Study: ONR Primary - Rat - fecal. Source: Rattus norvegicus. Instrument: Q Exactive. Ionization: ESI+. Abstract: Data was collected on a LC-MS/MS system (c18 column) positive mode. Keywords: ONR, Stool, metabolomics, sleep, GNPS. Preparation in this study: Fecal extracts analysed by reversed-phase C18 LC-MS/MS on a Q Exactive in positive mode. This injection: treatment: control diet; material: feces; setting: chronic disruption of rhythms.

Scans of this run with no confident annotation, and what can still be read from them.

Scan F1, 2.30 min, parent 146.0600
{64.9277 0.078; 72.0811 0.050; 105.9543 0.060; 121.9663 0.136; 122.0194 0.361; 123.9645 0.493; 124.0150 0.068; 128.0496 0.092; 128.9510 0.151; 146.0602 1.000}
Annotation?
Ion formula probably C9H8NO+. Much of the strong signal is not assigned to this ion.

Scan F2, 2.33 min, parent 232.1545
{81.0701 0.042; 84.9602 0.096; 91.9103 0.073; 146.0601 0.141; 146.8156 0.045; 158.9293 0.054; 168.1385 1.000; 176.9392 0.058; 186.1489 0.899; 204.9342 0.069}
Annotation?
Ion formula probably C11H22NO4+. Likely class: Carboxylic acids and derivatives. A better scan would help confirm this.
Annotated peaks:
- 81.0701 = C6H9+ (loss of C5H13NO4)
- 168.1385 = C10H18NO+ (loss of CH2O2 + H2O)
- 186.1489 = C10H20NO2+ (loss of CH2O2)

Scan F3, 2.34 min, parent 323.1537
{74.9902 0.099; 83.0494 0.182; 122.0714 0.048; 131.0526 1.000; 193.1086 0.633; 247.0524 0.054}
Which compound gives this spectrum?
Formula candidates: C15H23N4O2S+ (86% of fragment height). If right, neutral C15H22N4O2S, [M+H]+. Assuming C15H23N4O2S+: peaks explained: 193.1086 C9H13N4O+, 131.0526 C6H11OS+, 122.0714 C6H8N3+, 83.0494 C5H7O+, 74.9902 C2H3OS+.

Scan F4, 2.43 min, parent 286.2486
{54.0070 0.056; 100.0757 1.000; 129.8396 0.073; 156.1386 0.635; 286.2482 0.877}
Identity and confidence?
C15H32N3O2+; most likely C15H31N3O2 as [M+H]+. No structure assigned. A better scan would help confirm this.
Annotated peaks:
- 100.0757 = C5H10NO+ (loss of C10H22N2O)
- 156.1386 = C9H18NO+ (loss of C6H14N2O)
- 286.2482 = C15H32N3O2+ precursor
Structure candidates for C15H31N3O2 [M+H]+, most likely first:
- CCCCCC(=O)NCCCCNCCCNC(C)=O (in silico): 8%
- CC(=O)NCCCCNCCCNC(=O)C(C)C(C)C (in silico): 4%
- CCCCCC(=O)NCCCNCCCCNC(C)=O (in silico): 4%
- CC(=O)NCCCNCCCCNC(=O)C(C)C(C)C (in silico): 3%
- none of these: 81%

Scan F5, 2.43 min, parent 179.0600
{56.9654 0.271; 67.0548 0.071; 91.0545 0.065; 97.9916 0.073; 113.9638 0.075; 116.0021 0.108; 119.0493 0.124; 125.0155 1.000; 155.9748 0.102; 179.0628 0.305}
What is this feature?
C11H12Cl+; most likely C11H11Cl as [M+H]+. No structure assigned.
Annotated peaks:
- 67.0548 = C5H7+ (loss of C6H5Cl)
- 91.0545 = C7H7+ (loss of C4H5Cl)
- 125.0155 = C7H6Cl+ (loss of C4H6)
- 179.0628 = C11H12Cl+ precursor

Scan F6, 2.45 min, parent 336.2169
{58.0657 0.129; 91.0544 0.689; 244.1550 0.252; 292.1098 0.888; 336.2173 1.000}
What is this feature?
Ion formula probably C19H30NO4+.
Annotated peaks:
- 58.0657 = C3H8N+
- 91.0544 = C7H7+
- 244.1550 = C12H22NO4+ (loss of C7H8)
- 336.2173 = C19H30NO4+ precursor

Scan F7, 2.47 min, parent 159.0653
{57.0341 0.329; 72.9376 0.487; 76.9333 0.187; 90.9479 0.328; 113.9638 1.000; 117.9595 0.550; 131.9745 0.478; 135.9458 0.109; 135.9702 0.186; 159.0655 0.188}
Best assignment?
Ion formula probably C7H11O4+. A better scan would help confirm this. Much of the strong signal is not assigned to this ion.

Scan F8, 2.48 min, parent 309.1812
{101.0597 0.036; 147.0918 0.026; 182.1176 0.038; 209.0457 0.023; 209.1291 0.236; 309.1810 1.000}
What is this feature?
C16H25N2O4+; most likely C16H24N2O4 as [M+H]+. No structure assigned. A better scan would help confirm this.
Annotated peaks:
- 101.0597 = C5H9O2+
- 147.0918 = C9H11N2+ (loss of C7H14O4)
- 182.1176 = C10H16NO2+ (loss of C6H9NO2)
- 209.1291 = C11H17N2O2+ (loss of C5H8O2)
- 309.1810 = C16H25N2O4+ precursor
